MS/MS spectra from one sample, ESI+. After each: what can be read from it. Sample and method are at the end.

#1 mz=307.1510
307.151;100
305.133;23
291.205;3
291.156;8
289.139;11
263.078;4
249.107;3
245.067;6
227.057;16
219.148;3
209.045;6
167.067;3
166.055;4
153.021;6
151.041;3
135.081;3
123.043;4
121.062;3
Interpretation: Tentative composition C15H24NaO5+. A better scan would help confirm this. Elutes at 214 s.

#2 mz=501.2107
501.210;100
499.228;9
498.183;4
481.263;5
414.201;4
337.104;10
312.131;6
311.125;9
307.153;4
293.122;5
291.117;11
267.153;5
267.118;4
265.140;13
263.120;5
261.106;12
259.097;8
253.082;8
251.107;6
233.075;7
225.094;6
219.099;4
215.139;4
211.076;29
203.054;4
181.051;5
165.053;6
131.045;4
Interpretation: [M+Na]+ of C25H34O9; a weak lead is OCC1OC(OC(CCc2ccc(O)cc2)CC(O)CCc2ccc(O)cc2)C(O)C(O)C1O or something close to it. This ion alone may not settle the call. Elutes at 218 s.
Peak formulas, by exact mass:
  501.210 C25H34NaO9+ (precursor)
  337.104 C18H18NaO5+ loss of C7H16O4
  291.117 C14H20NaO5+
  267.153 C13H24NaO4+
  261.106 C13H18NaO4+
  259.097 C15H15O4+
  251.107 C17H15O2+
  233.075 C11H14NaO4+
  225.094 C8H17O7+
  211.076 C14H11O2+
  203.054 C8H11O6+
  131.045 C7H8NaO+

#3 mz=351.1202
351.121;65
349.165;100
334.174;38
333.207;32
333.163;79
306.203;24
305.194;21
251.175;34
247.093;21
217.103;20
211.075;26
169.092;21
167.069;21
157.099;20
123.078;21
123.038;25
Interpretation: The ion is C19H20NaO5+. This ion alone may not settle the call. Elutes at 220 s.

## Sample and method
Sample origin: Homo sapiens
Mass spectrometer: maXis
Preparation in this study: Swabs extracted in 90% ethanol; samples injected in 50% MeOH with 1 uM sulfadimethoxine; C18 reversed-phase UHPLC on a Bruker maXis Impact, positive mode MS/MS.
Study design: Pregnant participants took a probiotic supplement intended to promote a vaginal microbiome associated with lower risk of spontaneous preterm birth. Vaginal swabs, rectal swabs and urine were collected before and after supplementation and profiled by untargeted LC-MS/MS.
Treatment: after probiotic supplement
Material: rectal swab
Method: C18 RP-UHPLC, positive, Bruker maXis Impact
Clinical group: pregnant
Dataset: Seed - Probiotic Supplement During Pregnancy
